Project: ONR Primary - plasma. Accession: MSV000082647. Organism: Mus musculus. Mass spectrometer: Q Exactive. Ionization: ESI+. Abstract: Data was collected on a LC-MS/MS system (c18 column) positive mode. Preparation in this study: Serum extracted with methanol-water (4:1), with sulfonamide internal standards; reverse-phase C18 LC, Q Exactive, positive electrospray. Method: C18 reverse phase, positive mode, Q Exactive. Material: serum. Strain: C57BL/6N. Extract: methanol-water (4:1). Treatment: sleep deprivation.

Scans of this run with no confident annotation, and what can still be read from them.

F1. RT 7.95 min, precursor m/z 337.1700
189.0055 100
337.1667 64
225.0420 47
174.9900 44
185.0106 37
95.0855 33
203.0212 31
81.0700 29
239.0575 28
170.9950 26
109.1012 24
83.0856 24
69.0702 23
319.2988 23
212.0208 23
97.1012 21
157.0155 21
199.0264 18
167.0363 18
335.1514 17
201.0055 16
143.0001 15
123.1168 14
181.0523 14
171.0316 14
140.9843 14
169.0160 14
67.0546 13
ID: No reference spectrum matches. No confident formula. Small ions: 123.1168 C9H15+, 109.1012 C8H13+, 97.1012 C7H13+, 95.0855 C7H11+, 83.0856 C6H11+, 81.0700 C6H9+, 69.0702 C5H9+, 67.0546 C5H7+.

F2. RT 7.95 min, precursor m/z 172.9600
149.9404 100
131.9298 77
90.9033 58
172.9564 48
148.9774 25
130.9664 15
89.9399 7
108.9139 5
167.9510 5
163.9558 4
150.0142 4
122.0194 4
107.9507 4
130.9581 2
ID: Reads as inorganic or metal-containing ion. Estimated probability 0.80.

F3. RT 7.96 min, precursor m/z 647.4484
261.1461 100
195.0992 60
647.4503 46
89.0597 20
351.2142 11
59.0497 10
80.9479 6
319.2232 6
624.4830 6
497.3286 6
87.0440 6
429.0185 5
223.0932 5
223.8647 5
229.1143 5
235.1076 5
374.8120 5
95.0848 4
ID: Best ion formula, uncertain: C36H64NaO8+. Estimated probability 0.56.
Peaks: 59.0497 C3H7O+; 87.0440 C4H7O2+; 95.0848 C7H11+; 195.0992 C9H16NaO3+; 223.0932 C10H16NaO4+; 261.1461 C14H22NaO3+; 319.2232 C18H32NaO3+; 351.2142 C18H32NaO5+; 647.4503 C36H64NaO8+ precursor

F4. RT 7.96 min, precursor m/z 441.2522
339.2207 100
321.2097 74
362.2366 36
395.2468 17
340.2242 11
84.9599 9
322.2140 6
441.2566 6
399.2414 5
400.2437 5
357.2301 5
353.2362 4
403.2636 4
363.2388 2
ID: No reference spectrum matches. Candidate ion formulas, none certain: C21H37N4O4S+ 0.20. Mass differences fit CH2O2 to 395.2468.

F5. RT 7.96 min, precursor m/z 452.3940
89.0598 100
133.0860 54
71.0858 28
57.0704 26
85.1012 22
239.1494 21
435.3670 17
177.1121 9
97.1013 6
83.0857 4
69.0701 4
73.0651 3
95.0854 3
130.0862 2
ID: Tentatively CCCCCCCCCCCCCCOCCOCCOCCOCCOCCO or a related isomer (C24H50O6, [M+NH4]+). Estimated probability 0.55.
Peaks: 57.0704 C4H9+; 71.0858 C5H11+; 85.1012 C6H13+; 97.1013 C7H13+; 239.1494 C10H23O6+; 435.3670 C24H51O6+ loss of NH3
Structure candidates for C24H50O6 [M+NH4]+, most likely first: CCCCCCCCCCCCCCOCCOCCOCCOCCOCCO 0.55; none of these 0.45

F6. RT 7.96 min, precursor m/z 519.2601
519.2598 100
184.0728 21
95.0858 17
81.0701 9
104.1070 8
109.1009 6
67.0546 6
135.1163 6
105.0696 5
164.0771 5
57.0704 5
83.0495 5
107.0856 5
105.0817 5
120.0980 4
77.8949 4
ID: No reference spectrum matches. Candidate ion formulas, none certain: C29H35N4O5+ 0.08. Small ions: 135.1163 C10H15+, 109.1009 C8H13+, 107.0856 C8H11+, 105.0696 C8H9+, 104.1070 C5H14NO+, 95.0858 C7H11+, 83.0495 C5H7O+, 81.0701 C6H9+, 67.0546 C5H7+, 57.0704 C4H9+. Possible markers: 104.1070 (choline).

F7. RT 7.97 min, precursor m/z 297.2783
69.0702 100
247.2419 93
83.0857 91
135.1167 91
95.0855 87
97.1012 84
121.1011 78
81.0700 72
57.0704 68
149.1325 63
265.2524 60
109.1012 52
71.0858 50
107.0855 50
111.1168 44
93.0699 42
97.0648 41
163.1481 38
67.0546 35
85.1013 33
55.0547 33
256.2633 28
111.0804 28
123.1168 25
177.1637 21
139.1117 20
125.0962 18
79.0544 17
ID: Tentatively the lipid FA 18:1 methyl ester (C19H36O2, [M+H]+). Estimated probability 0.65.
Peaks: 55.0547 C4H7+; 57.0704 C4H9+; 67.0546 C5H7+; 69.0702 C5H9+; 71.0858 C5H11+; 79.0544 C6H7+; 81.0700 C6H9+; 83.0857 C6H11+; 85.1013 C6H13+; 93.0699 C7H9+; 95.0855 C7H11+; 97.0648 C6H9O+; 97.1012 C7H13+; 107.0855 C8H11+; 109.1012 C8H13+; 111.0804 C7H11O+; 111.1168 C8H15+; 121.1011 C9H13+; 123.1168 C9H15+; 125.0962 C8H13O+; 135.1167 C10H15+; 139.1117 C9H15O+; 149.1325 C11H17+; 163.1481 C12H19+; 247.2419 C18H31+ loss of CH6O2; 265.2524 C18H33O+ loss of CH4O

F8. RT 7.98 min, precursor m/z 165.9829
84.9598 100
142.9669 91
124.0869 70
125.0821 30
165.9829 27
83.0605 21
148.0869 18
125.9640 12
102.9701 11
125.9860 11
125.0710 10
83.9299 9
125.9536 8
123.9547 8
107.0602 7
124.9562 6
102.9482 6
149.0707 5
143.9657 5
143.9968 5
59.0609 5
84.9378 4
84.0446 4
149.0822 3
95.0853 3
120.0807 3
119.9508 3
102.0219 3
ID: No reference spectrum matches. No confident formula.

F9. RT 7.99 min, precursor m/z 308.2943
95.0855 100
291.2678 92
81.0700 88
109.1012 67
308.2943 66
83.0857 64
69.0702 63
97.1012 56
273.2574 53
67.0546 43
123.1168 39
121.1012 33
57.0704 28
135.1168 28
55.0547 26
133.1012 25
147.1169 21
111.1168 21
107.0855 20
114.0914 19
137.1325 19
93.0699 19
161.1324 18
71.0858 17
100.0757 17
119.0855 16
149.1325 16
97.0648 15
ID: Likely formula C20H37NO ([M+H]+, ion C20H38NO+). Estimated probability 0.75.
Peaks: 55.0547 C4H7+; 57.0704 C4H9+; 67.0546 C5H7+; 69.0702 C5H9+; 71.0858 C5H11+; 81.0700 C6H9+; 83.0857 C6H11+; 93.0699 C7H9+; 95.0855 C7H11+; 97.0648 C6H9O+; 97.1012 C7H13+; 100.0757 C5H10NO+; 107.0855 C8H11+; 109.1012 C8H13+; 111.1168 C8H15+; 114.0914 C6H12NO+; 119.0855 C9H11+; 121.1012 C9H13+; 123.1168 C9H15+; 133.1012 C10H13+; 135.1168 C10H15+; 137.1325 C10H17+; 147.1169 C11H15+; 149.1325 C11H17+; 161.1324 C12H17+; 273.2574 C20H33+ loss of H2O + NH3; 291.2678 C20H35O+ loss of NH3; 308.2943 C20H38NO+ precursor

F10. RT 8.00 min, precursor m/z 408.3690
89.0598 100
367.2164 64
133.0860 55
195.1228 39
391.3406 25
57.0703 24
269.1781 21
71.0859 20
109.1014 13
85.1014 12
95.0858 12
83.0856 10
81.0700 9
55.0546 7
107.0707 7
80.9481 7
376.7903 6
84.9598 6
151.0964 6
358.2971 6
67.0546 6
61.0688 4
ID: Likely formula C22H46O5 ([M+NH4]+, ion C22H50NO5+). Estimated probability 0.85.
Peaks: 55.0546 C4H7+; 57.0703 C4H9+; 67.0546 C5H7+; 71.0859 C5H11+; 81.0700 C6H9+; 83.0856 C6H11+; 85.1014 C6H13+; 95.0858 C7H11+; 107.0707 C4H11O3+; 109.1014 C8H13+; 151.0964 C6H15O4+; 195.1228 C8H19O5+; 391.3406 C22H47O5+ loss of NH3
Structure candidates for C22H46O5 [M+NH4]+, most likely first: 2-[2-[2-(2-tetradecoxyethoxy)ethoxy]ethoxy]ethanol, CCCCCCCCCCCCCCOCCOCCOCCOCCO 0.53; none of these 0.47

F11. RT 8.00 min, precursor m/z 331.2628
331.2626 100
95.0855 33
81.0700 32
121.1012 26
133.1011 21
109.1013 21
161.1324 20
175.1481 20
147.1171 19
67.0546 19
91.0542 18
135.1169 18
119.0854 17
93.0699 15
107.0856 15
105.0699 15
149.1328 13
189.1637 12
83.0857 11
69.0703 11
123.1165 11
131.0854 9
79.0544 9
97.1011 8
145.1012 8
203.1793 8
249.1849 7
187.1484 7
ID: Tentatively the lipid FA 22:4;O (C22H36O3, [M+H-H2O]+). Estimated probability 0.84.
Peaks: 67.0546 C5H7+; 69.0703 C5H9+; 79.0544 C6H7+; 81.0700 C6H9+; 83.0857 C6H11+; 91.0542 C7H7+; 93.0699 C7H9+; 95.0855 C7H11+; 97.1011 C7H13+; 105.0699 C8H9+; 107.0856 C8H11+; 109.1013 C8H13+; 119.0854 C9H11+; 121.1012 C9H13+; 123.1165 C9H15+; 131.0854 C10H11+; 133.1011 C10H13+; 135.1169 C10H15+; 145.1012 C11H13+; 147.1171 C11H15+; 149.1328 C11H17+; 161.1324 C12H17+; 175.1481 C13H19+; 187.1484 C14H19+; 189.1637 C14H21+; 203.1793 C15H23+; 249.1849 C16H25O2+ loss of C6H10; 331.2626 C22H35O2+ precursor

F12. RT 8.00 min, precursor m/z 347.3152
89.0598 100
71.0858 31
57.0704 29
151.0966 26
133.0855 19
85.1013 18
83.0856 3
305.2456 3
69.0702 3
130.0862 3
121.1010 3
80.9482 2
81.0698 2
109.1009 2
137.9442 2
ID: Tentatively 2-[2-(2-tetradecoxyethoxy)ethoxy]ethanol, CCCCCCCCCCCCCCOCCOCCOCCO or a related isomer (C20H42O4, [M+H]+). Likely class: Organooxygen compounds. Estimated probability 0.55.
Peaks: 57.0704 C4H9+; 71.0858 C5H11+; 85.1013 C6H13+; 151.0966 C6H15O4+
Structure candidates for C20H42O4 [M+H]+, most likely first: 2-[2-(2-tetradecoxyethoxy)ethoxy]ethanol, CCCCCCCCCCCCCCOCCOCCOCCO 0.55; none of these 0.45

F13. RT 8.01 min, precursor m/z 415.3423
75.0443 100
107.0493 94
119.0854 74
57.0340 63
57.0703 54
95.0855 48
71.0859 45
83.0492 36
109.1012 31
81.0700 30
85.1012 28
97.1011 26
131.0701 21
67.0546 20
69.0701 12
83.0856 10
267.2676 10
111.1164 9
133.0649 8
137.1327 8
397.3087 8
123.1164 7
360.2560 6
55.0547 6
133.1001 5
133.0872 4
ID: Likely formula C24H46O5 ([M+H]+, ion C24H47O5+). Likely class: Glycerolipids. Estimated probability 0.80.
Peaks: 55.0547 C4H7+; 57.0340 C3H5O+; 57.0703 C4H9+; 67.0546 C5H7+; 69.0701 C5H9+; 71.0859 C5H11+; 75.0443 C3H7O2+; 81.0700 C6H9+; 83.0492 C5H7O+; 83.0856 C6H11+; 85.1012 C6H13+; 95.0855 C7H11+; 97.1011 C7H13+; 107.0493 C7H7O+; 109.1012 C8H13+; 111.1164 C8H15+; 119.0854 C9H11+; 123.1164 C9H15+; 131.0701 C6H11O3+; 133.0649 C9H9O+; 137.1327 C10H17+; 267.2676 C18H35O+
Structure candidates for C24H48O6 [M+H-H2O]+, most likely first: 3-(2,3-Dihydroxypropoxy)-2-hydroxypropyl stearate, CCCCCCCCCCCCCCCCCC(=O)OCC(O)COCC(O)CO 0.11; [2-(2,3-dihydroxypropoxy)-3-hydroxypropyl] octadecanoate, CCCCCCCCCCCCCCCCCC(=O)OCC(CO)OCC(O)CO 0.03; none of these 0.86

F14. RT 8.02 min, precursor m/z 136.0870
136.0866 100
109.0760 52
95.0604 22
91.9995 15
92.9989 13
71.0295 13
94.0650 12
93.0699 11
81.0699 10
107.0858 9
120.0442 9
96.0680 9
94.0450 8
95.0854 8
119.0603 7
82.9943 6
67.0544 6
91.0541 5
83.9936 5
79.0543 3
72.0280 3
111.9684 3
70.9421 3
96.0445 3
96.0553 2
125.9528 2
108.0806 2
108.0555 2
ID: Best ion formula, uncertain: C7H10N3+. Estimated probability 0.78.
Peaks: 67.0544 C5H7+ loss of C2H3N3; 79.0543 C6H7+ loss of CH3N3; 81.0699 C6H9+ loss of CHN3; 94.0650 C6H8N+ loss of CH2N2; 95.0604 C5H7N2+ loss of C2H3N; 96.0553 C4H6N3+ loss of C3H4; 108.0555 C5H6N3+ loss of C2H4; 109.0760 C6H9N2+ loss of HCN; 119.0603 C7H7N2+ loss of NH3; 136.0866 C7H10N3+ precursor

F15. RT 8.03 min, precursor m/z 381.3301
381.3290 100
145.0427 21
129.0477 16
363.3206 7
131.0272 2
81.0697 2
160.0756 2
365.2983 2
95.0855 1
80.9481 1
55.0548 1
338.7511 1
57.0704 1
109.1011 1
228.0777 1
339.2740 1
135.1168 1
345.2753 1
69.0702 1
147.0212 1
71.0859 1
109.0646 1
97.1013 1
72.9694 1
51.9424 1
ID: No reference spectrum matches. No confident formula. Mass differences fit H2O to 363.3206. Small ions: 135.1168 C10H15+, 109.1011 C8H13+, 95.0855 C7H11+, 81.0697 C6H9+, 57.0704 C4H9+, 55.0548 C4H7+.

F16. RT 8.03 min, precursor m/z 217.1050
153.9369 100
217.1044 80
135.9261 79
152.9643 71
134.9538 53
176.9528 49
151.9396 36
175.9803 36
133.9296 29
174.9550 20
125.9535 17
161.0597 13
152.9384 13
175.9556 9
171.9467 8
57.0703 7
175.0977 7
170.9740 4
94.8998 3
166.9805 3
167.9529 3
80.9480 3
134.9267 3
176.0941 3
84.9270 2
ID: Reads as inorganic or metal-containing ion. Estimated probability 0.80.

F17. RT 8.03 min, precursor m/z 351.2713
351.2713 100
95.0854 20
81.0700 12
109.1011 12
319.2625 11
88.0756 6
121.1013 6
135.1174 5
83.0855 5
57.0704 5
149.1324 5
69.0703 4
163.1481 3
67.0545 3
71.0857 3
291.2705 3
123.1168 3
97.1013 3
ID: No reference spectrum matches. No confident formula. Small ions: 163.1481 C12H19+, 149.1324 C11H17+, 135.1174 C10H15+, 123.1168 C9H15+, 121.1013 C9H13+, 109.1011 C8H13+, 97.1013 C7H13+, 95.0854 C7H11+, 88.0756 C4H10NO+, 83.0855 C6H11+, 81.0700 C6H9+, 71.0857 C5H11+, 69.0703 C5H9+, 67.0545 C5H7+, 57.0704 C4H9+.

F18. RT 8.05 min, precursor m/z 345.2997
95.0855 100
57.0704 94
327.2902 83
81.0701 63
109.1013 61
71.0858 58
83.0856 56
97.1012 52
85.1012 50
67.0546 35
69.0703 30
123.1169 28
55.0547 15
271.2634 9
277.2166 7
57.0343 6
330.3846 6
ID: Likely the lipid MG 17:0 (C20H40O4, [M+H]+). Estimated probability 0.77.
Peaks: 55.0547 C4H7+; 57.0343 C3H5O+; 57.0704 C4H9+; 67.0546 C5H7+; 69.0703 C5H9+; 71.0858 C5H11+; 81.0701 C6H9+; 83.0856 C6H11+; 85.1012 C6H13+; 95.0855 C7H11+; 97.1012 C7H13+; 109.1013 C8H13+; 123.1169 C9H15+; 271.2634 C17H35O2+ loss of C3H6O2; 327.2902 C20H39O3+ loss of H2O

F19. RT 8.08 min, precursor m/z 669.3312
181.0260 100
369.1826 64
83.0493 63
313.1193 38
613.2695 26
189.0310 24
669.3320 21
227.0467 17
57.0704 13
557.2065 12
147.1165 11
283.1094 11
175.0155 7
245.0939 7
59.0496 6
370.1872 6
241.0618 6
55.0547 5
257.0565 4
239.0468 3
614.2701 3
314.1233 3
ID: Likely formula C34H54O9P2 ([M+H]+, ion C34H55O9P2+). Estimated probability 0.84.
Peaks: 55.0547 C4H7+; 57.0704 C4H9+; 59.0496 C3H7O+; 83.0493 C5H7O+; 147.1165 C11H15+; 175.0155 C6H8O4P+; 181.0260 C5H10O5P+; 189.0310 C7H10O4P+; 227.0467 C10H12O4P+; 241.0618 C11H14O4P+; 245.0939 C11H18O4P+; 283.1094 C14H20O4P+; 313.1193 C15H22O5P+; 369.1826 C19H30O5P+; 557.2065 C26H39O9P2+; 613.2695 C30H47O9P2+ loss of C4H8; 669.3320 C34H55O9P2+ precursor
Structure candidates for C34H54O9P2 [M+H]+, most likely first: COP(=O)(OCC1(CO)COP(=O)(Oc2ccc(C(C)(C)C)cc2C(C)(C)C)OC1)Oc1ccc(C(C)(C)C)cc1C(C)(C)C (in silico) 0.19; none of these 0.81
